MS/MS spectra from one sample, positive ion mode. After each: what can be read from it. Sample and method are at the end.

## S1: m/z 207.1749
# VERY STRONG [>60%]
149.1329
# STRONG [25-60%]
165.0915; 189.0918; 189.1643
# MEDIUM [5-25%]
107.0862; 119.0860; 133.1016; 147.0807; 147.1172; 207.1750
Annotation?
Likely formula C14H22O ([M+H]+, ion C14H23O+). Observed at 14.0 min.
Candidates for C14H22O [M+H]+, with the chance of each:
alpha-Irone, CC(=O)C=CC1C(C)=CCC(C)C1(C)C: 0.19
CCC1=CCCC(C)(C)C1C=CC(C)=O: 0.04
4-(2,6,6-trimethylcyclohexen-1-yl)pent-3-en-2-one, CC(=O)C=C(C)C1=C(C)CCCC1(C)C: 0.03
something else: 0.74
Peak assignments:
207.1750 C14H23O+ precursor
189.1643 C14H21+
149.1329 C11H17+
147.1172 C11H15+
133.1016 C10H13+
119.0860 C9H11+
107.0862 C8H11+

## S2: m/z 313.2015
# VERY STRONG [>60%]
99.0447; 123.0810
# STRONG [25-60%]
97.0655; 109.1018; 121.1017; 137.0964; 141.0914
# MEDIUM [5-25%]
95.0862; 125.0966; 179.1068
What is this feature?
Likely formula C17H28O5 ([M+H]+, ion C17H29O5+). Observed at 14.0 min.
Peak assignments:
179.1068 C11H15O2+
141.0914 C8H13O2+
137.0964 C9H13O+
125.0966 C8H13O+
123.0810 C8H11O+
121.1017 C9H13+
109.1018 C8H13+
99.0447 C5H7O2+
97.0655 C6H9O+
95.0862 C7H11+

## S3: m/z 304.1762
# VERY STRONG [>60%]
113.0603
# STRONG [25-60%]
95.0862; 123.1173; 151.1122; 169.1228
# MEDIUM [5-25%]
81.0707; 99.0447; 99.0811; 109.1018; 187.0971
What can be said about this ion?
Tentative composition C14H26NO6+. Observed at 14.0 min.
Peak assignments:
187.0971 C9H15O4+
169.1228 C10H17O2+
151.1122 C10H15O+
123.1173 C9H15+
113.0603 C6H9O2+
109.1018 C8H13+
99.0811 C6H11O+
99.0447 C5H7O2+
95.0862 C7H11+
81.0707 C6H9+

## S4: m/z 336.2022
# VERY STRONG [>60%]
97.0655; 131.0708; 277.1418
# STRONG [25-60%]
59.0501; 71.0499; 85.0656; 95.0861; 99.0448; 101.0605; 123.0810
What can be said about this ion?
Fragments with one fitting formula: 101.0605 C5H9O2+, 99.0448 C5H7O2+, 97.0655 C6H9O+, 95.0861 C7H11+, 85.0656 C5H9O+, 71.0499 C4H7O+, 59.0501 C3H7O+. Formula: undetermined. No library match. Observed at 14.0 min.

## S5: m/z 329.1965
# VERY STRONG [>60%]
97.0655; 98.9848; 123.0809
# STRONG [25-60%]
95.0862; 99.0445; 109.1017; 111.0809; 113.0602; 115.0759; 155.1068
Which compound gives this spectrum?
Likely formula C17H28O6 ([M+H]+, ion C17H29O6+). Observed at 14.0 min.
Peak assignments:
155.1068 C9H15O2+
123.0809 C8H11O+
115.0759 C6H11O2+
113.0602 C6H9O2+
111.0809 C7H11O+
109.1017 C8H13+
99.0445 C5H7O2+
97.0655 C6H9O+
95.0862 C7H11+

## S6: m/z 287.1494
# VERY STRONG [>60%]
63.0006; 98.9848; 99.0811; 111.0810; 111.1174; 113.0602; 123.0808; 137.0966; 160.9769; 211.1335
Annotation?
Tentative composition C14H23O6+. Observed at 14.0 min.
Peak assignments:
211.1335 C12H19O3+
137.0966 C9H13O+
123.0808 C8H11O+
113.0602 C6H9O2+
111.1174 C8H15+
111.0810 C7H11O+
99.0811 C6H11O+

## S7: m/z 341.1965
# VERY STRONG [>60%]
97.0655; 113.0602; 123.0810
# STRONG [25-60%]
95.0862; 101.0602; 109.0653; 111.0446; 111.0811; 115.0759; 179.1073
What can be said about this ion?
Tentative composition C18H29O6+. Observed at 14.0 min.
Peak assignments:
179.1073 C11H15O2+
123.0810 C8H11O+
115.0759 C6H11O2+
113.0602 C6H9O2+
111.0811 C7H11O+
111.0446 C6H7O2+
109.0653 C7H9O+
101.0602 C5H9O2+
97.0655 C6H9O+
95.0862 C7H11+

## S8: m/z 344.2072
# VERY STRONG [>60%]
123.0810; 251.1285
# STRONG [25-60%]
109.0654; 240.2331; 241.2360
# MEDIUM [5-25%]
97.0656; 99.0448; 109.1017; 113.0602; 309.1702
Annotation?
Tentative composition C17H30NO6+. Observed at 14.0 min.
Peak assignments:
309.1702 C17H25O5+
251.1285 C14H19O4+
123.0810 C8H11O+
113.0602 C6H9O2+
109.1017 C8H13+
109.0654 C7H9O+
99.0448 C5H7O2+
97.0656 C6H9O+

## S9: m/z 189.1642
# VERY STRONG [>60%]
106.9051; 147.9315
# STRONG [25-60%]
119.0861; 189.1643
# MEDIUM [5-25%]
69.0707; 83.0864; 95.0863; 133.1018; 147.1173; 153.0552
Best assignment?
Tentative composition C14H21+. Some main peaks are unassigned, so the spectrum may be mixed. Observed at 14.0 min.

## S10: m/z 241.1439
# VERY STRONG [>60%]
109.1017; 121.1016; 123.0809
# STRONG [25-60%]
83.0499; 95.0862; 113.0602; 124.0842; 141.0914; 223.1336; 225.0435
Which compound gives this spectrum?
Likely formula C13H20O4 ([M+H]+, ion C13H21O4+). Observed at 14.1 min.
Peak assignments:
223.1336 C13H19O3+
141.0914 C8H13O2+
123.0809 C8H11O+
121.1016 C9H13+
113.0602 C6H9O2+
109.1017 C8H13+
95.0862 C7H11+
83.0499 C5H7O+

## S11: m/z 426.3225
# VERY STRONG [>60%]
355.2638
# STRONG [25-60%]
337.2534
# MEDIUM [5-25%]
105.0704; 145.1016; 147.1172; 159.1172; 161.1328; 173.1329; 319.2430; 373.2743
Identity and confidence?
[M+NH4]+ of C24H40O5, probably Muricholic acid, CC(CCC(=O)O)C1CCC2C3C(O)C(O)C4CC(O)CCC4(C)C3CCC12C. Class: Steroids and steroid derivatives. Observed at 14.1 min.
Candidates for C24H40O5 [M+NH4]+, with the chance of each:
Muricholic acid, CC(CCC(=O)O)C1CCC2C3C(O)C(O)C4CC(O)CCC4(C)C3CCC12C: 0.73
CC(CCC(=O)O)C1CCC2C3C(O)CC4CC(O)CCC4(C)C3C(O)CC12C: 0.05
something else: 0.22
Peak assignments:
373.2743 C24H37O3+
355.2638 C24H35O2+
337.2534 C24H33O+
173.1329 C13H17+
161.1328 C12H17+
159.1172 C12H15+
147.1172 C11H15+
145.1016 C11H13+
105.0704 C8H9+

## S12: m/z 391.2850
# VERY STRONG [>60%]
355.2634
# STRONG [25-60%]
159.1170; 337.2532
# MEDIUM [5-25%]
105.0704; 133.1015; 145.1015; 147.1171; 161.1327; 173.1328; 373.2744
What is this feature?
Likely formula C24H38O4 ([M+H]+, ion C24H39O4+). Class: Steroids and steroid derivatives. Observed at 14.1 min.
Candidates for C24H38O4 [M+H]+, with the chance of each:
CC(CCC(=O)O)C1CCC2C3CC(=O)C4CC(O)CCC4(C)C3CCC12C: 0.09
3beta,7beta-Dihydroxychol-5-en-24-oic Acid, CC(CCC(=O)O)C1CCC2C3C(O)C=C4CC(O)CCC4(C)C3CCC12C: 0.05
something else: 0.86
Peak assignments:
373.2744 C24H37O3+
337.2532 C24H33O+
173.1328 C13H17+
161.1327 C12H17+
159.1170 C12H15+
147.1171 C11H15+
145.1015 C11H13+
133.1015 C10H13+
105.0704 C8H9+

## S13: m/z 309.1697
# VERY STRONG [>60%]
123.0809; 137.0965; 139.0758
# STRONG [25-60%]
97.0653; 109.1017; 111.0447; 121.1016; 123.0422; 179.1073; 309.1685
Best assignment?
Tentative composition C15H26NaO5+. Another ion of the same compound would help confirm this. Observed at 14.1 min.
Peak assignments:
309.1685 C15H26NaO5+ precursor
179.1073 C11H15O2+
139.0758 C8H11O2+
137.0965 C9H13O+
123.0809 C8H11O+
123.0422 C5H8NaO2+
121.1016 C9H13+
111.0447 C6H7O2+
109.1017 C8H13+
97.0653 C6H9O+

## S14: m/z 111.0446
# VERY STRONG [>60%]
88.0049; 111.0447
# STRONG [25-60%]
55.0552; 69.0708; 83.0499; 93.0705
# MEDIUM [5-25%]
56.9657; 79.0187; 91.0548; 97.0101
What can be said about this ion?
Likely formula C6H6O2 ([M+H]+, ion C6H7O2+). Observed at 14.1 min.

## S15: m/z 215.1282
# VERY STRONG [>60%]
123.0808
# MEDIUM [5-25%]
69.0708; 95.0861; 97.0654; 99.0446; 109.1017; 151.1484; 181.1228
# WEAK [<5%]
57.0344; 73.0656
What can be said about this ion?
Likely formula C11H18O4 ([M+H]+, ion C11H19O4+). Observed at 14.1 min.
Peak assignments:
123.0808 C8H11O+
109.1017 C8H13+
99.0446 C5H7O2+
97.0654 C6H9O+
95.0861 C7H11+
73.0656 C4H9O+
69.0708 C5H9+
57.0344 C3H5O+

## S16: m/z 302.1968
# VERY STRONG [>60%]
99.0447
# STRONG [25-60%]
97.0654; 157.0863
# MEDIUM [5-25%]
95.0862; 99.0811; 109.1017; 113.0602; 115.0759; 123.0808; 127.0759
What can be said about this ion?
Likely formula C15H24O5 ([M+NH4]+, ion C15H28NO5+). Observed at 14.1 min.
Peak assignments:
157.0863 C8H13O3+
127.0759 C7H11O2+
123.0808 C8H11O+
115.0759 C6H11O2+
113.0602 C6H9O2+
109.1017 C8H13+
99.0811 C6H11O+
99.0447 C5H7O2+
97.0654 C6H9O+
95.0862 C7H11+

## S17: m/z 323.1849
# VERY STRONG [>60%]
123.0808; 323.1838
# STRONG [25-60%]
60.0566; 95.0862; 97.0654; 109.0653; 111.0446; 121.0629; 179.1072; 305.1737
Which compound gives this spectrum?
Ranked ion formulas (unconfirmed): C18H27O5+ (67% of fragment height); C16H28NaO5+ (96% of fragment height). If right, neutral C18H26O5, [M+H]+. Assuming C18H27O5+: main product ions: 179.1072 C11H15O2+, 123.0808 C8H11O+, 111.0446 C6H7O2+, 109.0653 C7H9O+, 97.0654 C6H9O+, 95.0862 C7H11+. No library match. Observed at 14.1 min.

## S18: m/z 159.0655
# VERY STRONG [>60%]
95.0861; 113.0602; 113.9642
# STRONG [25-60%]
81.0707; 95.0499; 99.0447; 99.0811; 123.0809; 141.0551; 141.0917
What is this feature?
Likely formula C7H10O4 ([M+H]+, ion C7H11O4+). Observed at 14.1 min.
Peak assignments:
141.0551 C7H9O3+
113.0602 C6H9O2+
99.0447 C5H7O2+
95.0499 C6H7O+
81.0707 C6H9+

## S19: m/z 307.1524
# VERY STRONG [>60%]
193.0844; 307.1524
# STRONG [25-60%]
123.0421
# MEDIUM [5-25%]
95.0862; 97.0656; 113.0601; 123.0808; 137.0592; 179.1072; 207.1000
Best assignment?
Likely formula C15H24O5 ([M+Na]+, ion C15H24NaO5+). Observed at 14.2 min.
Peak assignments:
307.1524 C15H24NaO5+ precursor
207.1000 C10H16NaO3+
193.0844 C9H14NaO3+
179.1072 C11H15O2+
123.0808 C8H11O+
123.0421 C5H8NaO2+
113.0601 C6H9O2+
97.0656 C6H9O+
95.0862 C7H11+

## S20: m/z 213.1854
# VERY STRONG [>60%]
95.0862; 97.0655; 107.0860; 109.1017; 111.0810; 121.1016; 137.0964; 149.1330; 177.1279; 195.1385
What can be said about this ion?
Likely formula C13H24O2 ([M+H]+, ion C13H25O2+). Observed at 14.2 min.
Peak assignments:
149.1330 C11H17+
111.0810 C7H11O+
109.1017 C8H13+
107.0860 C8H11+
97.0655 C6H9O+
95.0862 C7H11+

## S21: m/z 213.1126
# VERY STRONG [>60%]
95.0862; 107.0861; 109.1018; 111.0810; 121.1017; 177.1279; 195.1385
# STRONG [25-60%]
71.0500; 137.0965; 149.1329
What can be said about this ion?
Composition C11H17O4+; not identified further. Observed at 14.2 min.
Peak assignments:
137.0965 C9H13O+
121.1017 C9H13+
111.0810 C7H11O+
109.1018 C8H13+
107.0861 C8H11+
95.0862 C7H11+
71.0500 C4H7O+

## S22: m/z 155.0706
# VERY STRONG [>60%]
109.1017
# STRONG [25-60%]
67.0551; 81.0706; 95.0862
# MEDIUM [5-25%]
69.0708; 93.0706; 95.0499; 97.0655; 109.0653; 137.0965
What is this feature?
Likely formula C8H10O3 ([M+H]+, ion C8H11O3+). Observed at 14.2 min.
Peak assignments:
109.0653 C7H9O+
97.0655 C6H9O+
95.0499 C6H7O+
93.0706 C7H9+
81.0706 C6H9+
69.0708 C5H9+
67.0551 C5H7+

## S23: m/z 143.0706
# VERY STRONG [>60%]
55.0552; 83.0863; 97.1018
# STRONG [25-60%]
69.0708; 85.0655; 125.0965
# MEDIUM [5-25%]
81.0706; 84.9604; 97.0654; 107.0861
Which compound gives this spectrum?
Likely formula C7H10O3 ([M+H]+, ion C7H11O3+). Observed at 14.2 min.
Peak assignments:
97.0654 C6H9O+
85.0655 C5H9O+
81.0706 C6H9+
69.0708 C5H9+
55.0552 C4H7+

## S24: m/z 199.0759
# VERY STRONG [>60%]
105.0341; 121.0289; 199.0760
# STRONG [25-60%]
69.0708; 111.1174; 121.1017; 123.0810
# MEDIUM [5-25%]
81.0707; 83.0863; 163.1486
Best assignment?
Likely formula C13H10O2 ([M+H]+, ion C13H11O2+). Observed at 14.2 min.

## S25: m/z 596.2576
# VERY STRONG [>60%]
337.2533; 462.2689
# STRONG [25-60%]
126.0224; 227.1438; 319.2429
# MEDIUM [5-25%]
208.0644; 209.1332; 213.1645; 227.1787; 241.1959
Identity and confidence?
Tentatively 3-Sulfocholyltaurine, CC(CCC(=O)NCCS(=O)(=O)O)C1CCC2C3C(O)CC4CC(OS(=O)(=O)O)CCC4(C)C3CC(O)C12C or a related isomer (C26H45NO10S2, [M+H]+). Class: Steroids and steroid derivatives. Observed at 14.2 min.
Candidates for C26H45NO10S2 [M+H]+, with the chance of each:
3-Sulfocholyltaurine, CC(CCC(=O)NCCS(=O)(=O)O)C1CCC2C3C(O)CC4CC(OS(=O)(=O)O)CCC4(C)C3CC(O)C12C: 0.40
CC(CCC(=O)NCCS(=O)(=O)O)C1CCC2C3C(OS(=O)(=O)O)CC4CC(O)CCC4(C)C3CC(O)C12C: 0.13
CC(CCC(=O)NCCS(=O)(=O)O)C1CCC2C3C(OS(=O)(=O)O)C(O)C4CC(O)CCC4(C)C3CCC12C: 0.06
something else: 0.41
Peak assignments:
337.2533 C24H33O+
319.2429 C24H31+
241.1959 C18H25+
227.1438 C16H19O+
213.1645 C16H21+
209.1332 C16H17+
208.0644 C7H14NO4S+
126.0224 C2H8NO3S+

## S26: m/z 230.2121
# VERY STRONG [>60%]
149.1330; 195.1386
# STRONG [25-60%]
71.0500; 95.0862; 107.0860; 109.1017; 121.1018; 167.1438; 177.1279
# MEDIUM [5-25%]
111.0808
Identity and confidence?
Likely formula C13H24O2 ([M+NH4]+, ion C13H28NO2+). Observed at 14.2 min.
Peak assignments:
167.1438 C11H19O+
149.1330 C11H17+
121.1018 C9H13+
111.0808 C7H11O+
109.1017 C8H13+
107.0860 C8H11+
95.0862 C7H11+
71.0500 C4H7O+

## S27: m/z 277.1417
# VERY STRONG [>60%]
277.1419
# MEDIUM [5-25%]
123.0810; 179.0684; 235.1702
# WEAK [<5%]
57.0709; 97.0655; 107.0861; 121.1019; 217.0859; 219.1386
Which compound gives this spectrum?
Tentative composition C14H22NaO4+. Observed at 14.2 min.
Candidates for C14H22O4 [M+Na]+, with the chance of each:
aspergillide A, CC1CCCC=CC2CCC(O)C(CC(=O)O1)O2: 0.10
something else: 0.90
Peak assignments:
277.1419 C14H22NaO4+ precursor
219.1386 C14H19O2+
217.0859 C11H14NaO3+
179.0684 C8H12NaO3+
123.0810 C8H11O+
121.1019 C9H13+
107.0861 C8H11+
97.0655 C6H9O+
57.0709 C4H9+

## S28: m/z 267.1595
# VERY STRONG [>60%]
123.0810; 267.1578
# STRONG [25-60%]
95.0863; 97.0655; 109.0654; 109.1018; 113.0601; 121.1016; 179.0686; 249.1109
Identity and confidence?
Neutral losses: C6H10O4 to 121.1016. Fragments with one fitting formula: 121.1016 C9H13+, 109.1018 C8H13+, 109.0654 C7H9O+, 97.0655 C6H9O+, 95.0863 C7H11+. Formula: undetermined. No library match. Observed at 14.2 min.

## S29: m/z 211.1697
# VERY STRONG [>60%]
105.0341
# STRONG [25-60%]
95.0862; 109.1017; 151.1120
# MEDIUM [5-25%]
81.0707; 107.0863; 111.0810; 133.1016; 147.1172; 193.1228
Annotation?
Likely formula C13H22O2 ([M+H]+, ion C13H23O2+). Observed at 14.3 min.
Peak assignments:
151.1120 C10H15O+
147.1172 C11H15+
133.1016 C10H13+
111.0810 C7H11O+
109.1017 C8H13+
107.0863 C8H11+
95.0862 C7H11+
81.0707 C6H9+

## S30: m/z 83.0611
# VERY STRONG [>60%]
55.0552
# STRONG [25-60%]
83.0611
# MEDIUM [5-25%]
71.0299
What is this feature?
Likely formula C4H6N2 ([M+H]+, ion C4H7N2+). Observed at 14.3 min.

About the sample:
Source given for the study: C57BL/6
Instrument: Q-Exactive
Preparation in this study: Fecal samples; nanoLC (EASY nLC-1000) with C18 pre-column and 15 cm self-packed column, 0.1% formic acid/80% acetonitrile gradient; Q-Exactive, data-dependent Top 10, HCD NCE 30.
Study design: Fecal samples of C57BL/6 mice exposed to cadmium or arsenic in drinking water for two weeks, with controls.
Method: nanoLC Q-Exactive positive DDA
Data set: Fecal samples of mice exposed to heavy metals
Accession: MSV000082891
